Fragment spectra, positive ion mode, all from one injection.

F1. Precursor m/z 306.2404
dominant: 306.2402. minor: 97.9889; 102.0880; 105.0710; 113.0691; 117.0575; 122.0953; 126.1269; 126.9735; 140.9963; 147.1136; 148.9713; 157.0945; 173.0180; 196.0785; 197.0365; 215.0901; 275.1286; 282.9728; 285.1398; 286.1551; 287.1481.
Tentative composition C19H32NO2+. A better scan would help confirm this. RT 635 s.

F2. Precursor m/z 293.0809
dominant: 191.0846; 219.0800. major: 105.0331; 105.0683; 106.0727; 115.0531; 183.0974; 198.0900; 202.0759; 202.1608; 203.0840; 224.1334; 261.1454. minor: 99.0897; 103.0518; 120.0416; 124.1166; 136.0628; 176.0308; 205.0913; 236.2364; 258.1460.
[M+H]+ of C18H12O4; best candidate, uncertain: Polyporic acid, O=C1C(O)=C(c2ccccc2)C(=O)C(O)=C1c1ccccc1. Much of the strong signal is not assigned to this ion. RT 630 s.

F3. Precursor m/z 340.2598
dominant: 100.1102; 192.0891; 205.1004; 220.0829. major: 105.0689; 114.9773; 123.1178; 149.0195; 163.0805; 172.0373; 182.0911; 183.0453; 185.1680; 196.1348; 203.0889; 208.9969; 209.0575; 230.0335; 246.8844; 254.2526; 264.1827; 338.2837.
Fragments with one fitting formula: 123.1178 C9H15+, 100.1102 C6H14N+. RT 669 s.

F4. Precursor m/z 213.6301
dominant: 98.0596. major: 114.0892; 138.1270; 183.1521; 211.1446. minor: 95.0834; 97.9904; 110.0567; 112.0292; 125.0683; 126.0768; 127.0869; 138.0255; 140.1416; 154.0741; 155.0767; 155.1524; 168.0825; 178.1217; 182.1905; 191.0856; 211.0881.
Not annotated. RT 651 s.

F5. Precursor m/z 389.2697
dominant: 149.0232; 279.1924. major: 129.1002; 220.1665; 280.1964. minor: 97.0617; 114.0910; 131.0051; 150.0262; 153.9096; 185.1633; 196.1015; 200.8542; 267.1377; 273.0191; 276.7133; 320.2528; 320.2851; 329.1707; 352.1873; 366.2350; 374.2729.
Unassigned. RT 652 s.

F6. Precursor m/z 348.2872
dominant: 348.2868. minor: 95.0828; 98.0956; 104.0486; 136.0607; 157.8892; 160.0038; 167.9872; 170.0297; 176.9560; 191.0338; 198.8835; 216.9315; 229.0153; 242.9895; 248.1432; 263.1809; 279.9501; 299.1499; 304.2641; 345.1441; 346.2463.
Tentative composition C22H38NO2+. A better scan would help confirm this. RT 716 s.

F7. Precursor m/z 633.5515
dominant: 322.2711; 334.2721. minor: 320.2565; 322.3141; 323.2749; 335.2717; 391.1465; 393.2044; 420.3069 [C23H43NNaO4+]. trace: 155.1585; 175.0329; 277.0907; 324.2827 [C18H39NNaO2+]; 350.2687; 375.3924; 437.4454 [C28H57N2O+]; 442.2884; 442.3390; 443.3014; 467.1987; 475.2155; 630.7175.
Tentative composition C37H74N2NaO4+. (p = 0.71). RT 706 s.
Possible structures for C37H74N2O4 [M+Na]+ (probability): CCCCCCC(O)CCCCCCCCCCC(=O)NCNC(=O)CCCCCCCCCCC(O)CCCCCC 0.12; not listed 0.88

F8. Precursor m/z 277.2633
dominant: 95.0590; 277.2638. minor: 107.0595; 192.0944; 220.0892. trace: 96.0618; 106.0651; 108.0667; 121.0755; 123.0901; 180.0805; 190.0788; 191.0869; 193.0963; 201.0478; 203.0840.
Tentative formulas, best first: C18H33N2+ (score 0.22, explains 47%). RT 841 s.

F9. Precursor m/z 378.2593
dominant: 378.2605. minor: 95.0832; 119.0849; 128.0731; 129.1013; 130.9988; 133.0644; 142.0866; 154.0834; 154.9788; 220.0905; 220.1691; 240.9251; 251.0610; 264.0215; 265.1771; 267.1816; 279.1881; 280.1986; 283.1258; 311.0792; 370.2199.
Tentative composition C20H37NNaO4+. Another ion of the same compound would help confirm this. RT 637 s.

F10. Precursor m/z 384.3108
dominant: 132.1012 [C6H14NO2+]. major: 95.0838 [C7H11+]. minor: 109.1003 [C8H13+]; 130.0861 [C6H12NO2+]; 133.1013 [C10H13+]. trace: 97.0631; 105.0683; 112.0746; 119.0843; 121.1001; 123.1173 [C9H15+]; 125.0949; 129.1007; 137.0949; 147.1173; 217.1948; 220.0883; 320.3141; 366.3014; 367.3035.
Tentative composition C22H42NO4+. Class: Carboxylic acids and derivatives. (p = 0.89). RT 676 s.

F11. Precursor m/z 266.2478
dominant: 95.0839 [C7H11+]. major: 97.1013 [C7H13+]; 105.0682 [C8H9+]; 109.1005 [C8H13+]; 123.1157 [C9H15+]; 191.0862; 192.0920; 224.2354 [C15H30N+ loss of C2H2O]. minor: 96.0871; 96.9567; 97.9690; 107.0833 [C8H11+]; 113.9631; 116.9708; 125.1303 [C9H17+]; 126.9788; 128.9972; 130.9980; 168.0050; 174.9008; 203.0867; 225.2385.
Tentative composition C17H32NO+. (p = 0.60). RT 635 s.

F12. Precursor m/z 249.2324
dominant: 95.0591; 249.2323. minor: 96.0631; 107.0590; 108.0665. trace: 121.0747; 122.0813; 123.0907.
Tentative formulas, best first: C16H29N2+ (score 0.81, explains 86%). Top candidate: [M+H]+ of C16H28N2. If C16H29N2+: fragments: 121.0747 C7H9N2+, 107.0590 C6H7N2+, 95.0591 C5H7N2+. RT 770 s.

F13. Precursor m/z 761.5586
dominant: 392.2772. minor: 320.2570; 354.1961; 392.3300; 393.2803; 466.2818 [C25H40NO7+]; 466.3799 [C26H53NNaO4+]. trace: 172.0260; 200.1340; 279.1907; 317.2442; 320.2974; 340.2610; 352.1918; 354.2313; 392.6721; 394.2832; 402.2553; 427.2139; 427.2460 [C21H35N2O7+]; 465.8829; 529.0066.
C42H78N2NaO8+; most likely C21H39NO4 as [2M+Na]+. No structure assigned. Another ion of the same compound would help confirm this. (p = 0.71). RT 664 s.

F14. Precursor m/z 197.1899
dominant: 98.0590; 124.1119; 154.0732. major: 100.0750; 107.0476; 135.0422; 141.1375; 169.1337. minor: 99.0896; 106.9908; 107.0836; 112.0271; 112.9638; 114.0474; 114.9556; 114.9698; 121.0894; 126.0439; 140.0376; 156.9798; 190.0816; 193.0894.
Fragments with one fitting formula: 124.1119 C8H14N+. RT 637 s.

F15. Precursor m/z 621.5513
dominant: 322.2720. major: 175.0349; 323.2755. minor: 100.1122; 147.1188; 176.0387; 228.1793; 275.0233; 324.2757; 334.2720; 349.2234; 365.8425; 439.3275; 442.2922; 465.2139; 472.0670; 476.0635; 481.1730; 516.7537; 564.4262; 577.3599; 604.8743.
Tentative composition C36H74N2NaO4+. Another ion of the same compound would help confirm this. RT 707 s.

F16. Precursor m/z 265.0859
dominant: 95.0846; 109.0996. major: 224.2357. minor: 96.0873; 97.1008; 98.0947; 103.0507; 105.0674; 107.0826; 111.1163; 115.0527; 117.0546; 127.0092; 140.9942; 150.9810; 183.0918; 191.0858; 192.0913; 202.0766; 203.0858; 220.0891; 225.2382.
Tentative composition C17H13O3+. A better scan would help confirm this. RT 632 s.

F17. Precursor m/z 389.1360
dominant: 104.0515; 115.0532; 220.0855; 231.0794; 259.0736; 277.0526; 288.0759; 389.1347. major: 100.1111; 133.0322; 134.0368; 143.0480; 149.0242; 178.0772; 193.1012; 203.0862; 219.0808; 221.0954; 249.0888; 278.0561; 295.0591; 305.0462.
Fragments with one fitting formula: 100.1111 C6H14N+. RT 628 s.

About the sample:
Source: Photorhabdus or Xenorhabdus
MS platform: impact
Preparation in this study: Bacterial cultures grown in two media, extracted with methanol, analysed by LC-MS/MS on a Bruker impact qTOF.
Material: bacterial culture extract
Extract: methanol
Method: Bruker impact qTOF LC-MS/MS
Dataset: PhotoXeno Thai screen
